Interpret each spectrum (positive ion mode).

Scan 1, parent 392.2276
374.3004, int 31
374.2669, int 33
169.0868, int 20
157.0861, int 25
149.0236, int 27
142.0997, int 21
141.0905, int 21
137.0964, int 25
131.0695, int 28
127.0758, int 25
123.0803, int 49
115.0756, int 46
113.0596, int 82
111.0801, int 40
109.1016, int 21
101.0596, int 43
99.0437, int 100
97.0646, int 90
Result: Ion formula probably C18H34NO8+. Retention 330 s.
Peak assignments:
- 97.0646 C6H9O+
- 99.0437 C5H7O2+
- 101.0596 C5H9O2+
- 109.1016 C8H13+
- 111.0801 C7H11O+
- 113.0596 C6H9O2+
- 115.0756 C6H11O2+
- 123.0803 C8H11O+
- 127.0758 C7H11O2+
- 131.0695 C6H11O3+
- 137.0964 C9H13O+
- 141.0905 C8H13O2+
- 149.0236 C8H5O3+
- 157.0861 C8H13O3+
- 169.0868 C9H13O3+

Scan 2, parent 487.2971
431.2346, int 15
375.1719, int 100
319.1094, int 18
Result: [M+H]+ of C29H43O4P; best candidate, uncertain: CC(C)(C)c1cc2c(c(C(C)(C)C)c1)OP(=O)(O)Oc1c(cc(C(C)(C)C)cc1C(C)(C)C)C2. Retention 334 s.
Ranked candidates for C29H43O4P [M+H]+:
- CC(C)(C)c1cc2c(c(C(C)(C)C)c1)OP(=O)(O)Oc1c(cc(C(C)(C)C)cc1C(C)(C)C)C2 (0.53)
- CC(C)(C)c1ccc2c(C(C)(C)C)c1Cc1c(C(C)(C)C)ccc(c1C(C)(C)C)OP(=O)(O)O2 (0.04)
- COP1(=O)Oc2c(cc(C(C)(C)C)cc2C(C)(C)C)-c2cc(C(C)(C)C)cc(C(C)(C)C)c2O1 (0.04)
- CC(C)(C)c1cc2c(c(C(C)(C)C)c1)Cc1c(cc(C(C)(C)C)cc1C(C)(C)C)OP(=O)(O)O2 (0.04)
- something else (0.35)
Peak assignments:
- 319.1094 C17H20O4P+
- 375.1719 C21H28O4P+
- 431.2346 C25H36O4P+

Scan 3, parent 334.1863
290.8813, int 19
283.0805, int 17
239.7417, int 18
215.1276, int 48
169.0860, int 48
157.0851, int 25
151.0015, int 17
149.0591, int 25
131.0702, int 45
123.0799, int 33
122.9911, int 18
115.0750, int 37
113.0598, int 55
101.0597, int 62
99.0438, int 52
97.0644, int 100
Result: C15H28NO7+; most likely C15H24O7 as [M+NH4]+. No structure assigned. A better scan would help confirm this. Retention 335 s.
Peak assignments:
- 97.0644 C6H9O+
- 99.0438 C5H7O2+
- 101.0597 C5H9O2+
- 113.0598 C6H9O2+
- 115.0750 C6H11O2+
- 123.0799 C8H11O+
- 131.0702 C6H11O3+
- 149.0591 C9H9O2+
- 157.0851 C8H13O3+
- 169.0860 C9H13O3+
- 215.1276 C11H19O4+

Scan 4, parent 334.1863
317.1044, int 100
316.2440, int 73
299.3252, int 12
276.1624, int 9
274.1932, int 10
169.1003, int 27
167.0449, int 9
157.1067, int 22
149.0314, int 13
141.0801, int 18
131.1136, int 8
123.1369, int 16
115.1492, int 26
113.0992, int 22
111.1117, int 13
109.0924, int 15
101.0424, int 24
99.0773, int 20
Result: Ion formula probably C15H28NO7+. A better scan would help confirm this. Retention 336 s.

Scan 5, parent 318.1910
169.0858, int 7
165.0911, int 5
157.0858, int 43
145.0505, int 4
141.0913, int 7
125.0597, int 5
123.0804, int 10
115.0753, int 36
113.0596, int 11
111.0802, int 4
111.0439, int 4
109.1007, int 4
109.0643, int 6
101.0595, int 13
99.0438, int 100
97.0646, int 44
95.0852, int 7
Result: C15H28NO6+; most likely C15H24O6 as [M+NH4]+. No structure assigned. Retention 336 s.
Ranked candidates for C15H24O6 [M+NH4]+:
- CC=COC1C(C2COC(C)(C)O2)OC2OC(C)(C)OC21 (0.11)
- something else (0.89)
Peak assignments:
- 95.0852 C7H11+
- 97.0646 C6H9O+
- 99.0438 C5H7O2+
- 101.0595 C5H9O2+
- 109.0643 C7H9O+
- 109.1007 C8H13+
- 111.0439 C6H7O2+
- 111.0802 C7H11O+
- 113.0596 C6H9O2+
- 115.0753 C6H11O2+
- 123.0804 C8H11O+
- 125.0597 C7H9O2+
- 141.0913 C8H13O2+
- 145.0505 C6H9O4+
- 157.0858 C8H13O3+
- 165.0911 C10H13O2+
- 169.0858 C9H13O3+

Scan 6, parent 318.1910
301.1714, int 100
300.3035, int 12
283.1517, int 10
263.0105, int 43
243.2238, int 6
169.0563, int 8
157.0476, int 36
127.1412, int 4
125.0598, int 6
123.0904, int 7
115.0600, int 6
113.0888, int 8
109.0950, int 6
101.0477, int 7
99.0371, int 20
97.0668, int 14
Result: Ion formula C15H28NO6+; adduct and structure open. A better scan would help confirm this. Much of the strong signal is not assigned to this ion. Retention 336 s.

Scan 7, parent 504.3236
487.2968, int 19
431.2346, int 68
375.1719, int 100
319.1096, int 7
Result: Ion formula probably C29H47NO4P+. Retention 338 s.
Ranked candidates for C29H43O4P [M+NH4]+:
- CC(C)(C)c1cc2c(c(C(C)(C)C)c1)OP(=O)(O)Oc1c(cc(C(C)(C)C)cc1C(C)(C)C)C2 (0.47)
- something else (0.53)
Peak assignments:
- 319.1096 C17H20O4P+
- 375.1719 C21H28O4P+
- 431.2346 C25H36O4P+
- 487.2968 C29H44O4P+

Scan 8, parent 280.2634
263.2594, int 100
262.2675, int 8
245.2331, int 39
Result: Ion formula C18H34NO+; adduct and structure open. A better scan would help confirm this. Retention 340 s.

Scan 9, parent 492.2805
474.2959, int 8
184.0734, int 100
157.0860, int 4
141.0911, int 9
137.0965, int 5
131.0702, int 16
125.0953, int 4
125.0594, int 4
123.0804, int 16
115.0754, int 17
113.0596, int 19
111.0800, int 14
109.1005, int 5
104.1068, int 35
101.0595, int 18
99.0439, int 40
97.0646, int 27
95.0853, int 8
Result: Low-mass fragments fit 141.0911 C8H13O2+, 131.0702 C6H11O3+, 123.0804 C8H11O+, 115.0754 C6H11O2+, 113.0596 C6H9O2+, 104.1068 C5H14NO+, 101.0595 C5H9O2+, 99.0439 C5H7O2+, 97.0646 C6H9O+, 95.0853 C7H11+. Commonly read as 104.1068 (choline), though other structures fit. Retention 340 s.

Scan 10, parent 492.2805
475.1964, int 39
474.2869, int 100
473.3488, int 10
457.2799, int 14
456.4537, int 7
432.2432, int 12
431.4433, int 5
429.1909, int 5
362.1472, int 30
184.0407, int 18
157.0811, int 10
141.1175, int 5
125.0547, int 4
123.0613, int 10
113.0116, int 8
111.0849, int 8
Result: Ion formula probably C23H42NO10+. A better scan would help confirm this. Retention 340 s.

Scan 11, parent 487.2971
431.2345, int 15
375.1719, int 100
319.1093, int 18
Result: [M+H]+ of C29H43O4P; best candidate, uncertain: CC(C)(C)c1cc2c(c(C(C)(C)C)c1)OP(=O)(O)Oc1c(cc(C(C)(C)C)cc1C(C)(C)C)C2. Likely class: Organic phosphoric acids and derivatives. Retention 344 s.
Ranked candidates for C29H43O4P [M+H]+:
- CC(C)(C)c1cc2c(c(C(C)(C)C)c1)OP(=O)(O)Oc1c(cc(C(C)(C)C)cc1C(C)(C)C)C2 (0.54)
- CC(C)(C)c1ccc2c(C(C)(C)C)c1Cc1c(C(C)(C)C)ccc(c1C(C)(C)C)OP(=O)(O)O2 (0.04)
- COP1(=O)Oc2c(cc(C(C)(C)C)cc2C(C)(C)C)-c2cc(C(C)(C)C)cc(C(C)(C)C)c2O1 (0.04)
- CC(C)(C)c1cc2c(c(C(C)(C)C)c1)Cc1c(cc(C(C)(C)C)cc1C(C)(C)C)OP(=O)(O)O2 (0.04)
- something else (0.34)
Peak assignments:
- 319.1093 C17H20O4P+
- 375.1719 C21H28O4P+
- 431.2345 C25H36O4P+

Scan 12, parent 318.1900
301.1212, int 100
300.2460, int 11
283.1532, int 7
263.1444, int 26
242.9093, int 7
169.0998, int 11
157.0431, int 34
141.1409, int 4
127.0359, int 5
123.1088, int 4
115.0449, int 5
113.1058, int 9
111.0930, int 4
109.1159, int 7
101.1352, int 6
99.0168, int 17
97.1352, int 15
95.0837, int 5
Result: Ion formula probably C15H28NO6+. A better scan would help confirm this. Retention 345 s.

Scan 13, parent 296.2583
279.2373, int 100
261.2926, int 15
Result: Ion formula C18H34NO2+; adduct and structure open. A better scan would help confirm this. Much of the strong signal is not assigned to this ion. Retention 346 s.

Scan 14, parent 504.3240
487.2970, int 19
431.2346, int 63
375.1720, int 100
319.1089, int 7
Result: Ion formula probably C29H47NO4P+. Retention 347 s.
Ranked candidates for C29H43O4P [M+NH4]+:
- CC(C)(C)c1cc2c(c(C(C)(C)C)c1)OP(=O)(O)Oc1c(cc(C(C)(C)C)cc1C(C)(C)C)C2 (0.47)
- something else (0.53)
Peak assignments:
- 319.1089 C17H20O4P+
- 375.1720 C21H28O4P+
- 431.2346 C25H36O4P+
- 487.2970 C29H44O4P+

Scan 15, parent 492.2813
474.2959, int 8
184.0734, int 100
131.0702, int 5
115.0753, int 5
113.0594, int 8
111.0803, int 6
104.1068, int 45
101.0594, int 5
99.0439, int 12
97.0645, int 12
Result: Low-mass fragments fit 131.0702 C6H11O3+, 115.0753 C6H11O2+, 113.0594 C6H9O2+, 111.0803 C7H11O+, 104.1068 C5H14NO+, 99.0439 C5H7O2+, 97.0645 C6H9O+. Commonly read as 104.1068 (choline), though other structures fit. Retention 348 s.

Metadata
Source: Homo sapiens
Instrument: LTQ Velos ETD
Method: LC-MS/MS lipidomics, positive mode
Clinical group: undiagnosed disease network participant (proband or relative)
Material: blood plasma
Data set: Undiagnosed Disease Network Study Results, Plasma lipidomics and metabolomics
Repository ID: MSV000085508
